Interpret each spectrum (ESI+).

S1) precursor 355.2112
tall: [167.0705 [C9H11O3+ (loss of C10H20O3)] 355.2115 [precursor]]
medium: [83.0858 [C6H11+] 125.0962 [C8H13O+] 175.0967 [C8H15O4+ (loss of C11H16O2)] 111.0804 [C7H11O+] 97.1012 [C7H13+] 223.1334 [C13H19O3+ (loss of C6H12O3)] 189.1127 [C9H17O4+ (loss of C10H14O2)] 55.0547 [C4H7+]]
Assignment: Ion formula probably C19H31O6+. A better scan would help confirm this. tR 4.1 min.

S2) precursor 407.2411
tall: [407.2416 [precursor] 131.0856 [C10H11+] 149.0962 [C10H13O+]]
medium: [107.0857 [C8H11+] 95.0494 [C6H7O+]]
short: [165.0894 105.0700 [C8H9+] 223.0945 150.1001 132.0891]
Assignment: Ion formula probably C23H35O6+. A better scan would help confirm this. tR 4.1 min.

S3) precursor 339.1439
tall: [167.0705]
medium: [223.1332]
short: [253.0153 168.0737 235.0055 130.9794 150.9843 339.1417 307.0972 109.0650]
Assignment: Ranked ion formulas (unconfirmed): C17H23O7+ (score 0.38, explains 66%). tR 4.1 min.

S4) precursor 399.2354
tall: [399.2372 [precursor] 197.0121]
medium: [215.0226 137.0598 [C8H9O2+] 97.1013 [C7H13+] 125.0961 [C8H13O+] 207.0316 130.9791 148.9898]
short: [189.1121 [C9H17O4+]]
Assignment: Ion formula probably C19H36NaO7+. tR 4.1 min.

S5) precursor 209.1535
tall: [151.1118 [C10H15O+ (loss of C3H6O)] 149.0599 123.0805 [C8H11O+ (loss of C5H10O)] 125.0598 [C7H9O2+ (loss of C6H12)] 121.0649 [C8H9O+ (loss of C5H12O)] 71.0495 [C4H7O+ (loss of C9H14O)] 209.1533 [precursor] 121.1012 [C9H13+ (loss of C4H8O2)] 93.0699 [C7H9+ (loss of C6H12O2)] 133.1013 [C10H13+ (loss of C3H8O2)]]
Assignment: Ion C13H21O2+, likely [M+H]+ of C13H20O2; structure open. tR 4.1 min.

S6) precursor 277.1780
tall: [277.1774 [precursor]]
short: [107.0855 [C8H11+ (loss of C7H15NaO3)] 95.0856 [C7H11+ (loss of C8H15NaO3)] 93.0699 [C7H9+ (loss of C8H17NaO3)] 81.0701 [C6H9+ (loss of C9H17NaO3)] 121.1012 [C9H13+ (loss of C6H13NaO3)] 119.0856 [C9H11+ (loss of C6H15NaO3)] 133.1012 [C10H13+ (loss of C5H13NaO3)] 149.1325 [C11H17+ (loss of C4H9NaO3)] 109.1010 [C8H13+ (loss of C7H13NaO3)]]
Assignment: Ion formula probably C15H26NaO3+. tR 4.1 min.

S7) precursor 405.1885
tall: [405.1870 [precursor]]
medium: [249.1099 [C12H18NaO4+ (loss of C8H12O3)]]
short: [149.0584 131.0857 [C10H11+] 81.0702 [C6H9+] 223.0949 [C10H16NaO4+ (loss of C10H14O3)] 149.0960 [C10H13O+] 107.0856 [C8H11+] 123.0808 [C8H11O+] 83.0493 [C5H7O+]]
Assignment: Ion C20H30NaO7+, likely [M+Na]+ of C20H30O7; structure open. tR 4.1 min.
Chance of each structure for C20H30O7 [M+Na]+: 0.31 Botcinin I, CCCCC(=O)C=CC(=O)OC1C(C)OC2(C)C(O)C(C)C(=O)OC2C1C; 0.69 other

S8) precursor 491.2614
tall: [491.2593 [precursor]]
medium: [89.0597 [C4H9O2+]]
short: [335.1469 [C16H24NaO6+ (loss of C9H16O2)] 165.0916 [C10H13O2+] 109.1013 [C8H13+] 81.0700 [C6H9+] 125.0966 [C8H13O+] 251.1245 [C12H20NaO4+] 109.0648 [C7H9O+] 473.2498 [C25H38NaO7+ (loss of H2O)]]
Assignment: Ion formula probably C25H40NaO8+. tR 4.1 min.

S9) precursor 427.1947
tall: [427.1943 [precursor]]
short: [95.0858 [C7H11+] 125.0962 [C8H13O+] 151.0391 [C8H7O3+] 105.0701 [C8H9+] 99.0438 [C5H7O2+] 83.0858 [C6H11+] 67.0547 [C5H7+] 107.0854 [C8H11+] 275.1279 [C16H19O4+ (loss of C3H13NaO5)]]
Assignment: Ion formula probably C19H32NaO9+. A better scan would help confirm this. tR 4.1 min.

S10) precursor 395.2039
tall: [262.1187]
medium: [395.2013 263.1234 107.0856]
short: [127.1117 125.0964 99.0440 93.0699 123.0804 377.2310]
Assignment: By mass alone: 125.0964 C8H13O+, 107.0856 C8H11+, 93.0699 C7H9+. tR 4.1 min.

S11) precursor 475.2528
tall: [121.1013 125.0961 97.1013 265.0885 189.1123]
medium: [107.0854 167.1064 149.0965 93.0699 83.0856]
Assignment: Ranked ion formulas (unconfirmed): C27H39O5S+ (score 0.12, explains 100%). By mass alone: 149.0965 C10H13O+, 121.1013 C9H13+, 107.0854 C8H11+, 97.1013 C7H13+, 93.0699 C7H9+, 83.0856 C6H11+. tR 4.1 min.

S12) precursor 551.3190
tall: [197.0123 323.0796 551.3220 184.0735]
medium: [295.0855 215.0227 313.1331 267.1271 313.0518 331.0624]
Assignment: Unassigned. tR 4.1 min.

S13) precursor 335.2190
tall: [335.2200 [precursor] 277.1772 [C15H26NaO3+ (loss of C3H6O)]]
short: [317.2098 [C18H30NaO3+ (loss of H2O)] 278.1800 125.0964 [C8H13O+] 235.0943 95.0857 99.0441 317.1727 107.0855]
Assignment: Ion C18H32NaO4+, likely [M+Na]+ of C18H32O4; structure open. A better scan would help confirm this. tR 4.1 min.

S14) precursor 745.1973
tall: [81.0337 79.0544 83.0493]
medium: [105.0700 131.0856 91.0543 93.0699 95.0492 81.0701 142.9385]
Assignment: Ranked ion formulas (unconfirmed): C35H37O18+ (score 0.83, explains 95%). If right, neutral C35H36O18, [M+H]+. If C35H37O18+: fragment formulas: 131.0856 C10H11+, 105.0700 C8H9+, 95.0492 C6H7O+, 93.0699 C7H9+, 91.0543 C7H7+, 83.0493 C5H7O+, 81.0701 C6H9+, 81.0337 C5H5O+, 79.0544 C6H7+. tR 4.1 min.

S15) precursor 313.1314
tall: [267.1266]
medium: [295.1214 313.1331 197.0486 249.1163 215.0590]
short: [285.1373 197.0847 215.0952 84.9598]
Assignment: Mass differences fit H2O to 295.1214, CO to 285.1373, CH2O2 to 267.1266, CH2O2 + H2O to 249.1163. tR 4.1 min.

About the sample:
MS platform: Q Exactive
Study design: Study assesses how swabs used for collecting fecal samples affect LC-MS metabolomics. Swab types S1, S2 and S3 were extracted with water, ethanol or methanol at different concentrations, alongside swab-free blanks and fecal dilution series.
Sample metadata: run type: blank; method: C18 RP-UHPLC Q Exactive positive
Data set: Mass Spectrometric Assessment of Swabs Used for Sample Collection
Tags: Swab, metabolomics, GNPS, feces
